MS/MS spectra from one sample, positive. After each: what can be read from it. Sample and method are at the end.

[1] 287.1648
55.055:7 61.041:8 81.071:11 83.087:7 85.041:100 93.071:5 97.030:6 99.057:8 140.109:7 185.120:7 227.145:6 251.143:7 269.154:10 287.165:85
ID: Losses from the precursor: H2O to 269.154. Fragments with one fitting formula: 83.087 C6H11+, 81.071 C6H9+, 55.055 C4H7+. Eluted at 3.9 min.

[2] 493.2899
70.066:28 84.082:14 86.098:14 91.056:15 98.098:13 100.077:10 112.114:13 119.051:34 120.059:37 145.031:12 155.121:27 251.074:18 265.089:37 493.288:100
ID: Fragments with one fitting formula: 86.098 C5H12N+, 84.082 C5H10N+, 70.066 C4H8N+. Eluted at 3.9 min.

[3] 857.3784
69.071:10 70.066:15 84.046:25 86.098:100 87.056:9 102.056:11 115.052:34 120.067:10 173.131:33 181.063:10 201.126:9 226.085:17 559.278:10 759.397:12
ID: Losses from the precursor: H3PO4 to 759.397. Fragments with one fitting formula: 87.056 C3H7N2O+, 86.098 C5H12N+, 70.066 C4H8N+, 69.071 C5H9+. Eluted at 3.9 min.

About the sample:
Source: Mus musculus
Acquired on: Q Exactive
Data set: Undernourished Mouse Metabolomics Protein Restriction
